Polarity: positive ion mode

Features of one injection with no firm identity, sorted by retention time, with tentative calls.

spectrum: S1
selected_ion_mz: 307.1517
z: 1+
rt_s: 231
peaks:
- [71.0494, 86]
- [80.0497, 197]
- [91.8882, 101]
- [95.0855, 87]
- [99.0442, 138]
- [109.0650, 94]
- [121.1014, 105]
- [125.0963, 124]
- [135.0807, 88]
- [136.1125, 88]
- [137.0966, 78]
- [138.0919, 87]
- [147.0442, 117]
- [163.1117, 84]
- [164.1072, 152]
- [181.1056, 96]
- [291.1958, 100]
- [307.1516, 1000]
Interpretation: Ion C15H24NaO5+, likely [M+Na]+ of C15H24O5; structure open. Another ion of the same compound would help confirm this. (p = 0.76).
Peak assignments: 307.1516: C15H24NaO5+ (precursor); 163.1117: C11H15O+; 147.0442: C9H7O2+; 137.0966: C9H13O+; 135.0807: C9H11O+; 125.0963: C8H13O+; 121.1014: C9H13+; 109.0650: C7H9O+; 99.0442: C5H7O2+; 95.0855: C7H11+; 71.0494: C4H7O+

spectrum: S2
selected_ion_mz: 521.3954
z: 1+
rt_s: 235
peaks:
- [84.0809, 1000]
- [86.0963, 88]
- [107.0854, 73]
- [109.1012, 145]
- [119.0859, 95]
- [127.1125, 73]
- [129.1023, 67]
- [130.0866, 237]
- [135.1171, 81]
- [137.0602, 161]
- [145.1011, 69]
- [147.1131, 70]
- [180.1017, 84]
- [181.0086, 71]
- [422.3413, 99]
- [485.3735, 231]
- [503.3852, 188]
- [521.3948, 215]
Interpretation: Tentatively CC(CCC(=O)NCCCCC(N)C(=O)O)C1CCC2C3CCC4CC(O)CCC4(C)C3CC(O)C12C or a related isomer (C30H52N2O5, [M+H]+). Likely class: Steroids and steroid derivatives. (p = 0.66).
Possible structures for C30H52N2O5 [M+H]+ (probability): CC(CCC(=O)NCCCCC(N)C(=O)O)C1CCC2C3CCC4CC(O)CCC4(C)C3CC(O)C12C (0.06); CC(CCC(=O)NCCCCC(N)C(=O)O)C1CCC2C3C(O)CC4CC(O)CCC4(C)C3CCC12C (in silico) (0.05); Lys-DCA, CC(CCC(=O)NC(CCCCN)C(=O)O)C1CCC2C3CCC4CC(O)CCC4(C)C3CC(O)C12C (0.05); none of these (0.84)
Peak assignments: 521.3948: C30H53N2O5+ (precursor); 503.3852: C30H51N2O4+; 485.3735: C30H49N2O3+; 422.3413: C29H44NO+; 180.1017: C10H14NO2+; 147.1131: C6H15N2O2+; 145.1011: C11H13+; 137.0602: C8H9O2+; 135.1171: C10H15+; 130.0866: C6H12NO2+; 129.1023: C6H13N2O+; 127.1125: C8H15O+; 119.0859: C9H11+; 109.1012: C8H13+; 107.0854: C8H11+; 86.0963: C5H12N+; 84.0809: C5H10N+

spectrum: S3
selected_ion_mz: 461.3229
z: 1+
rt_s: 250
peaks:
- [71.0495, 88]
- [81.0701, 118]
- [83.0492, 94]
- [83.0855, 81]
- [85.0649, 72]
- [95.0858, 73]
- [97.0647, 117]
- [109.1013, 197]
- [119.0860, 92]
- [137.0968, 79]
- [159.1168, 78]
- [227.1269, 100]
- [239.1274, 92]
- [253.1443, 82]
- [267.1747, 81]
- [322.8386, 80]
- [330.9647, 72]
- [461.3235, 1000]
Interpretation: Tentatively CC(CCC(O)CCO)C1CCC2C3C(O)CC4CC(O)CCC4(C)C3CC(O)C12C or a related isomer (C26H46O5, [M+Na]+). Another ion of the same compound would help confirm this. (p = 0.64).
Peak assignments: 461.3235: C26H46NaO5+ (precursor); 253.1443: C14H21O4+; 239.1274: C13H19O4+; 159.1168: C12H15+; 137.0968: C9H13O+; 119.0860: C9H11+; 109.1013: C8H13+; 97.0647: C6H9O+; 95.0858: C7H11+; 85.0649: C5H9O+; 83.0855: C6H11+; 83.0492: C5H7O+; 81.0701: C6H9+; 71.0495: C4H7O+

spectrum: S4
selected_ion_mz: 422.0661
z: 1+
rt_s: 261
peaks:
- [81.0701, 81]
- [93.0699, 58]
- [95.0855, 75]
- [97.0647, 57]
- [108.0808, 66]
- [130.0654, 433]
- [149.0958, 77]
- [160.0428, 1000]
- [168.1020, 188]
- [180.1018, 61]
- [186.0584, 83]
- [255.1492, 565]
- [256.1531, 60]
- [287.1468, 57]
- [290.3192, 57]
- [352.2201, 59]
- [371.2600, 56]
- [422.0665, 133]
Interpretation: Low-mass fragments fit 149.0958 C10H13O+, 130.0654 C9H8N+, 108.0808 C7H10N+, 97.0647 C6H9O+, 95.0855 C7H11+, 93.0699 C7H9+, 81.0701 C6H9+. Often a marker: 130.0654 (indole methylene); isomers are possible.

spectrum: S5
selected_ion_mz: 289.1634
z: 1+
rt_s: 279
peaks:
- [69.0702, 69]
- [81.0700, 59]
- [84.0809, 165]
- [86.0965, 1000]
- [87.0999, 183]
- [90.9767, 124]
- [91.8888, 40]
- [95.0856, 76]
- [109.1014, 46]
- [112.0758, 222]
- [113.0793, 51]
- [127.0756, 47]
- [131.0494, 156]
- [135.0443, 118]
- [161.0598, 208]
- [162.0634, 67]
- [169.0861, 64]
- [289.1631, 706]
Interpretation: Low-mass fragments fit 112.0758 C6H10NO+, 95.0856 C7H11+, 86.0965 C5H12N+, 84.0809 C5H10N+, 81.0700 C6H9+, 69.0702 C5H9+. Often a marker: 86.0965 (leucine or isoleucine immonium), 84.0809 (lysine or pipecolate immonium); isomers are possible.

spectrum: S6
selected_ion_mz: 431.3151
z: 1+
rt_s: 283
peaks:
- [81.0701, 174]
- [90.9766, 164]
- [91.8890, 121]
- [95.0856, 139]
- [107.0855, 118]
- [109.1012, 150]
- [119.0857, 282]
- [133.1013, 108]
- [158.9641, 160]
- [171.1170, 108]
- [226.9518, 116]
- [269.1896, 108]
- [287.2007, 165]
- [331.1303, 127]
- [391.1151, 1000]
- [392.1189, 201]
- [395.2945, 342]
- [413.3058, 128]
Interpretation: Composition C27H43O4+; not identified further. (p = 0.90).
Peak assignments: 413.3058: C27H41O3+; 395.2945: C27H39O2+; 287.2007: C19H27O2+; 269.1896: C19H25O+; 171.1170: C13H15+; 133.1013: C10H13+; 119.0857: C9H11+; 109.1012: C8H13+; 107.0855: C8H11+; 95.0856: C7H11+; 81.0701: C6H9+

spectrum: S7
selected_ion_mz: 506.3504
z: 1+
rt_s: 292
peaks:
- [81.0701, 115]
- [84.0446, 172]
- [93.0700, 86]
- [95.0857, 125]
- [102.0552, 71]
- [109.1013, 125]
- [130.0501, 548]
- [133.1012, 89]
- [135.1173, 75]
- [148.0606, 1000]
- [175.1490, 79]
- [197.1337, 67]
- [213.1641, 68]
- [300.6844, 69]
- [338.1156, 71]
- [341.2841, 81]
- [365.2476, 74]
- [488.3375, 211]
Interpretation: Tentatively glutamylolithocholic acid, CC(CCC(=O)NC(CCC(=O)O)C(=O)O)C1CCC2C3CCC4CC(O)CCC4(C)C3CCC12C or a related isomer (C29H47NO6, [M+H]+). (p = 0.50).
Possible structures for C29H47NO6 [M+H]+ (probability): glutamylolithocholic acid, CC(CCC(=O)NC(CCC(=O)O)C(=O)O)C1CCC2C3CCC4CC(O)CCC4(C)C3CCC12C (0.32); none of these (0.68)
Peak assignments: 488.3375: C29H46NO5+; 341.2841: C24H37O+; 213.1641: C16H21+; 175.1490: C13H19+; 148.0606: C5H10NO4+; 135.1173: C10H15+; 133.1012: C10H13+; 130.0501: C5H8NO3+; 109.1013: C8H13+; 102.0552: C4H8NO2+; 95.0857: C7H11+; 93.0700: C7H9+; 84.0446: C4H6NO+; 81.0701: C6H9+

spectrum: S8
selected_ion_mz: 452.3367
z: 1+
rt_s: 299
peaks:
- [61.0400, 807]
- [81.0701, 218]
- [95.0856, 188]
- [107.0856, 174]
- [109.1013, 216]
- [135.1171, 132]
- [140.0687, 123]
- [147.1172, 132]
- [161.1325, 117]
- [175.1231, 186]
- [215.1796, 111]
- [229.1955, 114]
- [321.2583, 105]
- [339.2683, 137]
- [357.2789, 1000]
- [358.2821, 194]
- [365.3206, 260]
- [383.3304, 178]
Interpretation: Tentatively CC(=O)OC1CCC2(C)C(CCC3C2CC(O)C2(C)C(C(C)CCC(=O)O)CCC32)C1 or a related isomer (C26H42O5, [M+NH4]+). Likely class: Steroids and steroid derivatives. (p = 0.51).
Possible structures for C26H42O5 [M+NH4]+ (probability): CC(=O)OC1CC2CC(O)CCC2(C)C2CCC3(C)C(C(C)CCC(=O)O)CCC3C12 (0.11); CC(=O)OC1CCC2(C)C(CCC3C2CC(O)C2(C)C(C(C)CCC(=O)O)CCC32)C1 (0.10); CC(=O)OC1CCC2(C)C(C1)CC(O)C1C2CCC2(C)C(C(C)CCC(=O)O)CCC12 (0.09); CC(=O)OC1CC2C(CCC3CC(O)CCC32C)C2CCC(C(C)CCC(=O)O)C12C (0.05); none of these (0.65)
Peak assignments: 357.2789: C24H37O2+; 339.2683: C24H35O+; 321.2583: C24H33+; 229.1955: C17H25+; 215.1796: C16H23+; 161.1325: C12H17+; 147.1172: C11H15+; 135.1171: C10H15+; 109.1013: C8H13+; 107.0856: C8H11+; 95.0856: C7H11+; 81.0701: C6H9+

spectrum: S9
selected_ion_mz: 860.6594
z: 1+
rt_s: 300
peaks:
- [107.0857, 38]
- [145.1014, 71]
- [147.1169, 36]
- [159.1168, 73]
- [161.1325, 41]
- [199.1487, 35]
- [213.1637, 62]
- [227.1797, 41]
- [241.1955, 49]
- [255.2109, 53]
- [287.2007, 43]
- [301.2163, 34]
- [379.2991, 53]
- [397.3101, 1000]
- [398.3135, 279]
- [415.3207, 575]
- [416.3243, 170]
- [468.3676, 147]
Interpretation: Low-mass fragments fit 159.1168 C12H15+, 145.1014 C11H13+.

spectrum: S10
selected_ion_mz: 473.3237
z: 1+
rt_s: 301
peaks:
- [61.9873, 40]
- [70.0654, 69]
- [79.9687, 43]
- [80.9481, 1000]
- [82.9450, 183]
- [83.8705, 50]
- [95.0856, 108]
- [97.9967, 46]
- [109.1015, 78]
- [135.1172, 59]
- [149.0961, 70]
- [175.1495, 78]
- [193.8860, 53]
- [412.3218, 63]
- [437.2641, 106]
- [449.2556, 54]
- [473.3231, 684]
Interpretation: Composition C27H46NaO5+; not identified further. Another ion of the same compound would help confirm this. Much of the strong signal is not assigned to this ion.

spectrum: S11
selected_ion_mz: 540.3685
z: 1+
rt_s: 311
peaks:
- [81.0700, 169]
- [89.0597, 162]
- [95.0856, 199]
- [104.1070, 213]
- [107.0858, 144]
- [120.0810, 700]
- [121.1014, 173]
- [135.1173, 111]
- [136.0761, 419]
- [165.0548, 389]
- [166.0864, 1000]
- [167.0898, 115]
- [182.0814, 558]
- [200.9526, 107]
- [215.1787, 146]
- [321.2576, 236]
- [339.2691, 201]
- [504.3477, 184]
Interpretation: Tentatively tyrosinolithocholic acid, CC(CCC(=O)NC(Cc1ccc(O)cc1)C(=O)O)C1CCC2C3CCC4CC(O)CCC4(C)C3CCC12C or a related isomer (C33H49NO5, [M+H]+). (p = 0.52).
Possible structures for C33H49NO5 [M+H]+ (probability): tyrosinolithocholic acid, CC(CCC(=O)NC(Cc1ccc(O)cc1)C(=O)O)C1CCC2C3CCC4CC(O)CCC4(C)C3CCC12C (0.32); CC(CCC(=O)NC(Cc1ccc(O)cc1)C(=O)O)C1CCC2C3C(O)CC4CCCCC4(C)C3CCC12C (in silico) (0.04); none of these (0.64)
Peak assignments: 504.3477: C33H46NO3+; 339.2691: C24H35O+; 321.2576: C24H33+; 215.1787: C16H23+; 182.0814: C9H12NO3+; 166.0864: C9H12NO2+; 165.0548: C9H9O3+; 136.0761: C8H10NO+; 135.1173: C10H15+; 121.1014: C9H13+; 120.0810: C8H10N+; 107.0858: C8H11+; 104.1070: C5H14NO+; 95.0856: C7H11+; 81.0700: C6H9+

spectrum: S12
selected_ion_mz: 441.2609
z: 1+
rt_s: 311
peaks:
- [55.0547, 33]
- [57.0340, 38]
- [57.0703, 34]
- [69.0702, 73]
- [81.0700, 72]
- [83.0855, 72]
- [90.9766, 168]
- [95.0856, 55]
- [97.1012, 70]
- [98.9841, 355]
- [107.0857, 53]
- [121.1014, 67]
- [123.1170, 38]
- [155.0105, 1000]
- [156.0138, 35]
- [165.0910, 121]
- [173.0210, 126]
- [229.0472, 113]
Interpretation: A weak lead: LPG O-14:1, C20H41O8P, [M+H]+. (p = 0.62).
Peak assignments: 229.0472: C6H14O7P+; 173.0210: C3H10O6P+; 165.0910: C10H13O2+; 155.0105: C3H8O5P+; 121.1014: C9H13+; 107.0857: C8H11+; 98.9841: H4O4P+; 97.1012: C7H13+; 95.0856: C7H11+; 83.0855: C6H11+; 81.0700: C6H9+; 69.0702: C5H9+

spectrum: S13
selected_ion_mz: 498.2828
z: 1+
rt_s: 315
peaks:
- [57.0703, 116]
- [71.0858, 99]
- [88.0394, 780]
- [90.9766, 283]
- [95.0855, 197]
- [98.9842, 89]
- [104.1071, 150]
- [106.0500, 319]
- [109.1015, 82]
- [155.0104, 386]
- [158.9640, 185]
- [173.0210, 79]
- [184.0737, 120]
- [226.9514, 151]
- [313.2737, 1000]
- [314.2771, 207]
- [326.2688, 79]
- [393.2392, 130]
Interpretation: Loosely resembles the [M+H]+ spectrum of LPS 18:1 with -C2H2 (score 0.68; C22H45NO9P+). Candidate ion formulas, none certain: C22H45NO9P+ 0.59; C24H45KNO7+ 0.09. Top candidate: [M+H]+ of C22H44NO9P. Assuming C22H45NO9P+: fragment formulas: 393.2392 C19H38O6P+, 326.2688 C19H36NO3+, 313.2737 C19H37O3+, 184.0737 C5H15NO4P+, 173.0210 C3H10O6P+, 155.0104 C3H8O5P+, 109.1015 C8H13+, 106.0500 C3H8NO3+, 104.1071 C5H14NO+, 98.9842 H4O4P+, 95.0855 C7H11+, 88.0394 C3H6NO2+, 71.0858 C5H11+, 57.0703 C4H9+.

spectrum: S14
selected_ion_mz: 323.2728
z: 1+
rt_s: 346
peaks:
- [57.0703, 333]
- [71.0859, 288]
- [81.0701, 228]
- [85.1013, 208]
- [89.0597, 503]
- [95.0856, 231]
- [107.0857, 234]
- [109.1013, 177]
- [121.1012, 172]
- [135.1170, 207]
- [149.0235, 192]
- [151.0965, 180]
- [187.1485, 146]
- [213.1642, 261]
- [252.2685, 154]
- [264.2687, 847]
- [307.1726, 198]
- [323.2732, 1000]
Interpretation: Ion formula probably C24H35+. Another ion of the same compound would help confirm this. (p = 0.71).
Peak assignments: 323.2732: C24H35+ (precursor); 213.1642: C16H21+; 187.1485: C14H19+; 135.1170: C10H15+; 121.1012: C9H13+; 109.1013: C8H13+; 107.0857: C8H11+; 95.0856: C7H11+; 85.1013: C6H13+; 81.0701: C6H9+; 71.0859: C5H11+; 57.0703: C4H9+

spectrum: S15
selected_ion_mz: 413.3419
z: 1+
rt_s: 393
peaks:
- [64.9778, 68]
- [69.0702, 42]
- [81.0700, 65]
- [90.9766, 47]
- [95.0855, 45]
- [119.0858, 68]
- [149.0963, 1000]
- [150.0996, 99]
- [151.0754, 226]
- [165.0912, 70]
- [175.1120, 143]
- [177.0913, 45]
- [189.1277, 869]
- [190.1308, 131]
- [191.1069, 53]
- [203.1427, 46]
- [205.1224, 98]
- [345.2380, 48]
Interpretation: Tentatively CC(C)=CCCC(C)CCCC(C)=CCCC1(C)CCc2cc(O)c(C)c(C)c2O1 or a related isomer (C28H44O2, [M+H]+). Likely class: Prenol lipids. A better scan would help confirm this. (p = 0.50).
Possible structures for C28H44O2 [M+H]+ (probability): CC(C)=CCCC(C)CCCC(C)=CCCC1(C)CCc2cc(O)c(C)c(C)c2O1 (0.28); CC(=CCCC1(C)CCc2c(C)c(O)cc(C)c2O1)CCC=C(C)CCCC(C)C (0.16); C=CC(C(C)CCC=C(C)CCCC(C)C)C1(C)CCc2c(C)c(O)cc(C)c2O1 (0.03); none of these (0.53)
Peak assignments: 205.1224: C13H17O2+; 203.1427: C14H19O+; 191.1069: C12H15O2+; 189.1277: C13H17O+; 177.0913: C11H13O2+; 175.1120: C12H15O+; 165.0912: C10H13O2+; 151.0754: C9H11O2+; 149.0963: C10H13O+; 119.0858: C9H11+; 95.0855: C7H11+; 81.0700: C6H9+; 69.0702: C5H9+

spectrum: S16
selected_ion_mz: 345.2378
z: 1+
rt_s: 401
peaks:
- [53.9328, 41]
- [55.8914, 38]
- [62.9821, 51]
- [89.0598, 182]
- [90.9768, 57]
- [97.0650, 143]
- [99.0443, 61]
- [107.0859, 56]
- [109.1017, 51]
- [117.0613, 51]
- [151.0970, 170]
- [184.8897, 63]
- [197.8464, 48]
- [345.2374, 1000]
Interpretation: Candidate ion formulas, none certain: C17H33N2O5+ 0.40. Low-mass fragments fit 151.0970 C6H15O4+, 109.1017 C8H13+, 107.0859 C8H11+, 99.0443 C5H7O2+, 97.0650 C6H9O+, 89.0598 C4H9O2+. Often a marker: 89.0598 (polyethylene glycol unit); isomers are possible.

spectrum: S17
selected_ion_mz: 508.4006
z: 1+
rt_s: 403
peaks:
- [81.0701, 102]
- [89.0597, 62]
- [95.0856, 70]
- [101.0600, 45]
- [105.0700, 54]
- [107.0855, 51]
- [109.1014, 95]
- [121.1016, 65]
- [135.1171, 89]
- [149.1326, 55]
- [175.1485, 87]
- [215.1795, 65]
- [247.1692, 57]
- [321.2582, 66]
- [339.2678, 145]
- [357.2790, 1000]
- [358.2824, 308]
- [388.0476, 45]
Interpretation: Ion C30H54NO5+, likely [M+NH4]+ of C30H50O5; structure open. Much of the strong signal is not assigned to this ion.

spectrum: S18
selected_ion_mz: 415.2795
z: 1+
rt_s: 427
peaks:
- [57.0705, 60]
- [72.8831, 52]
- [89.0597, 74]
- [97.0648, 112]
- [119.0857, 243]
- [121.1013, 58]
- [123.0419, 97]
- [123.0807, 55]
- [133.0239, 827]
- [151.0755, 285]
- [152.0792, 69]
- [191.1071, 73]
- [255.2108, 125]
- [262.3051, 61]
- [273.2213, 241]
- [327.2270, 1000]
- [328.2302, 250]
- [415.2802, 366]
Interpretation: Low-mass fragments fit 123.0807 C8H11O+, 121.1013 C9H13+, 119.0857 C9H11+, 97.0648 C6H9O+, 89.0597 C4H9O2+, 57.0705 C4H9+.

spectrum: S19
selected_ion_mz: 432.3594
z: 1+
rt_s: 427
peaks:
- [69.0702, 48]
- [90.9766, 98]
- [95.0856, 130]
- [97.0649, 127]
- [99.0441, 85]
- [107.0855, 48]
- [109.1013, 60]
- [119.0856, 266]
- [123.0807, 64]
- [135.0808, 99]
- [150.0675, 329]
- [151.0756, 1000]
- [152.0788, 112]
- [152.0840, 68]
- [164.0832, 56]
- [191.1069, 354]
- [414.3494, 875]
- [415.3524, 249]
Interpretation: Candidate ion formulas, none certain: C26H46N3O2+ 0.69. Top candidate: [M+H]+ of C26H45N3O2. Assuming C26H46N3O2+: fragments: 414.3494 C26H44N3O+, 191.1069 C12H15O2+, 151.0756 C9H11O2+, 135.0808 C9H11O+, 123.0807 C8H11O+, 119.0856 C9H11+, 109.1013 C8H13+, 107.0855 C8H11+, 99.0441 C5H7O2+, 97.0649 C6H9O+, 95.0856 C7H11+, 69.0702 C5H9+. Mass differences fit H2O to 414.3494.

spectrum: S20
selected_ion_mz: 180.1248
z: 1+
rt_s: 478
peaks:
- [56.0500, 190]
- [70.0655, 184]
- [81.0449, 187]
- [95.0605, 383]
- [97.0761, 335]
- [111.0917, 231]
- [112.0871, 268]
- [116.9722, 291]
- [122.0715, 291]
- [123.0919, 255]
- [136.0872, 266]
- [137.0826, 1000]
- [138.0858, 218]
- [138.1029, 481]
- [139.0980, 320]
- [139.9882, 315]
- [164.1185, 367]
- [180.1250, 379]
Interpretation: Ion formula probably C8H14N5+. (p = 0.58).
Peak assignments: 180.1250: C8H14N5+ (precursor); 139.0980: C6H11N4+; 138.1029: C7H12N3+; 137.0826: C6H9N4+; 136.0872: C7H10N3+; 123.0919: C7H11N2+; 122.0715: C6H8N3+; 112.0871: C5H10N3+; 111.0917: C6H11N2+; 97.0761: C5H9N2+; 95.0605: C5H7N2+; 81.0449: C4H5N2+; 70.0655: C4H8N+; 56.0500: C3H6N+

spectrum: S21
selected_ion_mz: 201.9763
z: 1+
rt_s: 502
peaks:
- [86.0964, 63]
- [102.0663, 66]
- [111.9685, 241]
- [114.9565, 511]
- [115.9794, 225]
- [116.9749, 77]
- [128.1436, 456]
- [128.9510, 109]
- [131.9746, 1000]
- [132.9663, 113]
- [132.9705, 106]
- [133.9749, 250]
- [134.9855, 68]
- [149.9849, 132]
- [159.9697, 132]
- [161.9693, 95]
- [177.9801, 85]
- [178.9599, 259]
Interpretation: Reads as inorganic or metal-containing ion. (p = 0.80)
